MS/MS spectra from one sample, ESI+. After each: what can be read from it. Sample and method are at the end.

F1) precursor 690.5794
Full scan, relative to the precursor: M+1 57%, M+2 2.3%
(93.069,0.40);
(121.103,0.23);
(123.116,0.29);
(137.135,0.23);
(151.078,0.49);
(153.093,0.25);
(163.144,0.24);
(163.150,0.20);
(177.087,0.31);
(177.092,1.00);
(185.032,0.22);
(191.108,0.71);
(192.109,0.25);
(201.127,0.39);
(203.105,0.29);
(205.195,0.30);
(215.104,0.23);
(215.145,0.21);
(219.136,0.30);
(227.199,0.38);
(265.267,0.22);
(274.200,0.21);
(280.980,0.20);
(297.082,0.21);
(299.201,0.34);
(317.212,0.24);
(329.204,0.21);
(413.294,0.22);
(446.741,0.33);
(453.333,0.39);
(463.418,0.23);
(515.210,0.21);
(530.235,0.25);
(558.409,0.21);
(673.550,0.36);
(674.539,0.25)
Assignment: Losses from the precursor: NH3 to 673.550. No confident formula. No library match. Elutes at 21.6 min. CE 15.

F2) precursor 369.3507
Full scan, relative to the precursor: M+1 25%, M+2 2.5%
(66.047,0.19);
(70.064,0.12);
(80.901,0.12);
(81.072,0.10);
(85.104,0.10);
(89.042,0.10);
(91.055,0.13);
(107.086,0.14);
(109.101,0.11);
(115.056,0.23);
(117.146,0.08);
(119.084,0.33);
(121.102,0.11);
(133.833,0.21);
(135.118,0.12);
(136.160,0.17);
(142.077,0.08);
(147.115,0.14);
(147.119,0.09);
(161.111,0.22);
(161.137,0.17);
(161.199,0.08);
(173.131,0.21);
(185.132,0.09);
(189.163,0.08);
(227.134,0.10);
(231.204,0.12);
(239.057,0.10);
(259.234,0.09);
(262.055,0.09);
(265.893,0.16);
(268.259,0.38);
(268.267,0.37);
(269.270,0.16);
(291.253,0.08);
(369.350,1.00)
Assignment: Small ions: 135.118 C10H15+, 121.102 C9H13+, 107.086 C8H11+, 70.064 C4H8N+. Often a marker: 70.064 (proline immonium); isomers are possible. No confident formula. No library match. Elutes at 21.6 min. CE 15.

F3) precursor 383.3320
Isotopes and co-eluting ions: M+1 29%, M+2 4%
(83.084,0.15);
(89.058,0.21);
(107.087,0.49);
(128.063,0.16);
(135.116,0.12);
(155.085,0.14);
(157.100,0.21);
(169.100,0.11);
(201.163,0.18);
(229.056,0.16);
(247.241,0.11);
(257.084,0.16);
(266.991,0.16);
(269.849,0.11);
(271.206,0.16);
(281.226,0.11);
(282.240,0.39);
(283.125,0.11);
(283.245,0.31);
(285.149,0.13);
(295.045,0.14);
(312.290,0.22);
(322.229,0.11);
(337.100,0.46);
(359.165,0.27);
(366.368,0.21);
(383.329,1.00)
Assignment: Small ions: 107.087 C8H11+, 89.058 C4H9O2+, 83.084 C6H11+. Often a marker: 89.058 (polyethylene glycol unit); isomers are possible. No confident formula. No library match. Elutes at 21.7 min. CE 15.

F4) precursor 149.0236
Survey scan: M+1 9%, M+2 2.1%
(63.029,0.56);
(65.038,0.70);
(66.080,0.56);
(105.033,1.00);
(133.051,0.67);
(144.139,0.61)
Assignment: Ion formula probably C8H5O3+. Much of the strong signal is not assigned to this ion. Elutes at 21.7 min. CE 15.

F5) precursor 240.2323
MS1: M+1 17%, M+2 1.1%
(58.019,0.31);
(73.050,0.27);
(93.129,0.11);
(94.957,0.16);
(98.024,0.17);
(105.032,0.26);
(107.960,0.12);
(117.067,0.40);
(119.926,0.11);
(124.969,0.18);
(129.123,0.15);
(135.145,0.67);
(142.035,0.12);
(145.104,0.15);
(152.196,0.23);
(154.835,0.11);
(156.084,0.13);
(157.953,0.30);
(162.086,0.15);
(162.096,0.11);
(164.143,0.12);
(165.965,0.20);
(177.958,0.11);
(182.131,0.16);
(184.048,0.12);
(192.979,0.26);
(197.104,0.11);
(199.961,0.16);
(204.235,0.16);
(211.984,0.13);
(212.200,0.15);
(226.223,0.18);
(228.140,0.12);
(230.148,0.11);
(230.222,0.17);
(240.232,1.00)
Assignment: Losses from the precursor: C2H4 to 212.200. No confident formula. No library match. Elutes at 21.7 min. CE 15.

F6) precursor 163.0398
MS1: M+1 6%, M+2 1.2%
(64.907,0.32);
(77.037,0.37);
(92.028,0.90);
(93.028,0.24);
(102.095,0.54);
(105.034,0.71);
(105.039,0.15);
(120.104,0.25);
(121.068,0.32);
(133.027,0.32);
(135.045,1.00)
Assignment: C9H7O3+; most likely C9H6O3 as [M+H]+. No structure assigned. Much of the strong signal is not assigned to this ion. Elutes at 21.7 min. CE 15.

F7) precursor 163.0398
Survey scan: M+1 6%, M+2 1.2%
(77.041,0.39);
(122.083,0.26);
(133.030,1.00) <C8H5O2+ (CH2O lost)>;
(135.044,0.25) <C8H7O2+ (CO lost)>;
(163.037,0.22) <C9H7O3+ (precursor)>
Assignment: C9H7O3+; most likely C9H6O3 as [M+H]+. No structure assigned. A better scan would help confirm this. Elutes at 21.8 min. CE 15.
Ranked candidates for C9H6O3 [M+H]+: 3-hydroxycumarine, O=c1oc2ccccc2cc1O: 0.21; other: 0.79

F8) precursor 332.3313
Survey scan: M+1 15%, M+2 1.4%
(79.878,0.05);
(91.055,0.30) <C7H7+>;
(93.948,0.04);
(112.064,0.05);
(120.077,0.04);
(124.901,0.07);
(129.094,0.08);
(135.909,0.06);
(141.911,0.05);
(143.058,0.04);
(171.000,0.10);
(173.965,0.05);
(181.230,0.09);
(189.159,0.06);
(201.973,0.05);
(203.100,0.07);
(209.772,0.07);
(230.155,0.05);
(233.957,0.11);
(240.269,0.70) <C16H34N+ (C7H8 lost)>;
(240.809,0.05);
(241.270,0.05);
(252.110,0.06);
(259.085,0.07);
(267.088,0.04);
(269.193,0.05);
(269.257,0.06);
(270.186,0.05);
(276.119,0.04);
(277.147,0.07);
(281.024,0.04);
(304.873,0.05);
(305.703,0.07);
(316.989,0.07);
(319.179,0.10);
(332.331,1.00) <C23H42N+ (precursor)>
Assignment: [M]+ of C23H42N; a weak lead is Benzyl-dimethyl-tetradecylammonium, CCCCCCCCCCCCCC[N+](C)(C)Cc1ccccc1 or something close to it. Class: Benzene and substituted derivatives. Elutes at 21.8 min. CE 15.
Ranked candidates: Benzyl-dimethyl-tetradecylammonium, CCCCCCCCCCCCCC[N+](C)(C)Cc1ccccc1 as [M]+: 0.62; N-benzylhexadecan-1-amine, CCCCCCCCCCCCCCCCNCc1ccccc1 as [M+H]+: 0.08; Piptamine(antibiotic), CCCCCCCCCCCCCCCN(C)Cc1ccccc1 as [M+H]+: 0.07; other: 0.23

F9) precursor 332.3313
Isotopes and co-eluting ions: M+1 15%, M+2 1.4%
(58.065,0.04);
(91.053,0.42) <C7H7+>;
(91.057,0.16);
(92.059,0.04);
(100.077,0.09);
(108.010,0.06);
(117.057,0.04);
(131.085,0.07) <C10H11+>;
(136.111,0.04);
(144.997,0.05);
(154.041,0.05);
(183.083,0.04);
(195.064,0.08);
(198.125,0.07);
(212.194,0.04);
(212.239,0.09);
(219.101,0.06);
(226.944,0.13);
(228.884,0.04);
(230.181,0.05);
(239.113,0.07);
(240.260,0.28);
(240.270,1.00) <C16H34N+ (C7H8 lost)>;
(241.271,0.13);
(241.278,0.16);
(284.248,0.05);
(290.174,0.13);
(332.331,0.79) <C23H42N+ (precursor)>
Assignment: [M]+ of C23H42N; a weak lead is Benzyl-dimethyl-tetradecylammonium, CCCCCCCCCCCCCC[N+](C)(C)Cc1ccccc1 or something close to it. Class: Benzene and substituted derivatives. Elutes at 21.8 min. CE 15.
Ranked candidates for C23H42N [M]+: Benzyl-dimethyl-tetradecylammonium, CCCCCCCCCCCCCC[N+](C)(C)Cc1ccccc1: 0.62; benzyl-ethyl-methyl-tridecylazanium, CCCCCCCCCCCCC[N+](C)(CC)Cc1ccccc1: 0.07; other: 0.31

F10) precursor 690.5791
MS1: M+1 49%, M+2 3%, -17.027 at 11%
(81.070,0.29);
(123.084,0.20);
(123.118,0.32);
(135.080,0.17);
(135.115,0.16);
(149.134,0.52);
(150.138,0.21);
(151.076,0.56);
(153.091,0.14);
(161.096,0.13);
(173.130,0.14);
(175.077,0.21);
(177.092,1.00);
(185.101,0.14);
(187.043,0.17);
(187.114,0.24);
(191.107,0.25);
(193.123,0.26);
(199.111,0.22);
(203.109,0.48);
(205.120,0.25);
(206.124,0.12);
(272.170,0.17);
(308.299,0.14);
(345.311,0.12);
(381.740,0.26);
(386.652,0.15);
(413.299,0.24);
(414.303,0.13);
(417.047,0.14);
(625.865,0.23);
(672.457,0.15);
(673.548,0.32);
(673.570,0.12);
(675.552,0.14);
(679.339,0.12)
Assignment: Losses from the precursor: NH3 to 673.548. Small ions: 123.118 C9H15+. No confident formula. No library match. Elutes at 21.8 min. CE 15.

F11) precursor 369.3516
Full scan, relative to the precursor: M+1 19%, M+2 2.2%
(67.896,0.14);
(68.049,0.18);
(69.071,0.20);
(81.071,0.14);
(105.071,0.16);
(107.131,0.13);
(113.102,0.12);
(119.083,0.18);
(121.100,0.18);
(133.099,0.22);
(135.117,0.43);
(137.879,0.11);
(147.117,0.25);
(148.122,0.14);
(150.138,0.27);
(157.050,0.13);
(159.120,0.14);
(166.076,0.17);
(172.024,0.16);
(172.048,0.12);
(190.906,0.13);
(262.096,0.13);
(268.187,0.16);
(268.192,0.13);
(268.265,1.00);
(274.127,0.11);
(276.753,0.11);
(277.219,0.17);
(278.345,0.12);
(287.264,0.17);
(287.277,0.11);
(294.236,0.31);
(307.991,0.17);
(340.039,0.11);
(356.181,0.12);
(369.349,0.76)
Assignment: Ion formula probably C27H45+. The call may need more than this one scan. Much of the strong signal is not assigned to this ion. Elutes at 21.8 min. CE 15.

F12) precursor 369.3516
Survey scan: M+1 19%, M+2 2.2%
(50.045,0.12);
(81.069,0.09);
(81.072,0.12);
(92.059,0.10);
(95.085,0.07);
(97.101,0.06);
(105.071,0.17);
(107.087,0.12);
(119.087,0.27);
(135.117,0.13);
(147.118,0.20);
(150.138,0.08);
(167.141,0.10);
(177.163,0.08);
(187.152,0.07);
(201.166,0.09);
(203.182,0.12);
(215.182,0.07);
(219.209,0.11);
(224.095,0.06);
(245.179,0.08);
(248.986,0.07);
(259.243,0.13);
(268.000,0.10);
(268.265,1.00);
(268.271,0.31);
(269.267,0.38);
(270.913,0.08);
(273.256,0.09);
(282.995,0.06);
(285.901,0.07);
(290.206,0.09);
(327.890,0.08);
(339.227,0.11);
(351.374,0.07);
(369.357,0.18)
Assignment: Ion formula probably C27H45+. The call may need more than this one scan. Much of the strong signal is not assigned to this ion. Elutes at 21.8 min. CE 15.

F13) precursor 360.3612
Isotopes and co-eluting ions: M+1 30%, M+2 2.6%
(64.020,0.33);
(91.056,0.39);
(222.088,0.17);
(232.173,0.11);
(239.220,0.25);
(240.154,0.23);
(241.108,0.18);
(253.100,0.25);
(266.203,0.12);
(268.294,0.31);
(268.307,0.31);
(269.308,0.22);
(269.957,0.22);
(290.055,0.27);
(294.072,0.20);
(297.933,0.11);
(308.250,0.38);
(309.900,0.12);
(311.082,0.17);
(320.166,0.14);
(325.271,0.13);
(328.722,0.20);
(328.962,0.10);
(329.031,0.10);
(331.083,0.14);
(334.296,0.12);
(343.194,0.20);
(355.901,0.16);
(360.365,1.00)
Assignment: Ion formula probably C25H46N+. Much of the strong signal is not assigned to this ion. Elutes at 21.9 min. CE 15.

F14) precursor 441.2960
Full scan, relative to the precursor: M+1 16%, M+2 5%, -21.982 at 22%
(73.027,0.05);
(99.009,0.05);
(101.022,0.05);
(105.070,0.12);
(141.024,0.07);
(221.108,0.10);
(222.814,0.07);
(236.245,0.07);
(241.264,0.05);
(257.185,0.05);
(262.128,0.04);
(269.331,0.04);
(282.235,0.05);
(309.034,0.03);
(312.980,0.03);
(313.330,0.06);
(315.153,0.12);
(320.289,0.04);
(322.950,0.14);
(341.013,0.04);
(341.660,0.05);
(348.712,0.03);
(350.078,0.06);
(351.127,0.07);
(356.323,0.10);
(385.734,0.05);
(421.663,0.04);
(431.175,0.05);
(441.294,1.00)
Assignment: Small ions: 99.009 C4H3O3+, 73.027 C3H5O2+. No confident formula. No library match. Elutes at 21.9 min. CE 15.

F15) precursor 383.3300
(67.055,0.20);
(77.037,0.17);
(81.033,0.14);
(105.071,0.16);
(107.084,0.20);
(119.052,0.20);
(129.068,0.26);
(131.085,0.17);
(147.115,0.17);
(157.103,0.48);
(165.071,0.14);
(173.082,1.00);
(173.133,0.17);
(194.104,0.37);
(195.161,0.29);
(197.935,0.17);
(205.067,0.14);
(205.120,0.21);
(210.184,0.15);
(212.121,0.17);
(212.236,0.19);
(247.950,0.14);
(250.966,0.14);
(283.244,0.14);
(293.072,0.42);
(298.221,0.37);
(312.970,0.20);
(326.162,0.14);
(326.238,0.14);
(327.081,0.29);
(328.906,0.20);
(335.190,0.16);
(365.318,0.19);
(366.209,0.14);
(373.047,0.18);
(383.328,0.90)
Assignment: Losses from the precursor: H2O to 365.318. Small ions: 67.055 C5H7+. No confident formula. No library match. Elutes at 21.9 min. CE 15.

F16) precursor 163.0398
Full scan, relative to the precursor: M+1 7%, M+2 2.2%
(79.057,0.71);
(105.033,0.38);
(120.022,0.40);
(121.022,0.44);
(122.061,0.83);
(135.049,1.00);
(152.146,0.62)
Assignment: Ion formula probably C9H7O3+. A better scan would help confirm this. Much of the strong signal is not assigned to this ion. Elutes at 21.9 min. CE 15.

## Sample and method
Acquired on: Waters SYNAPT G2-S
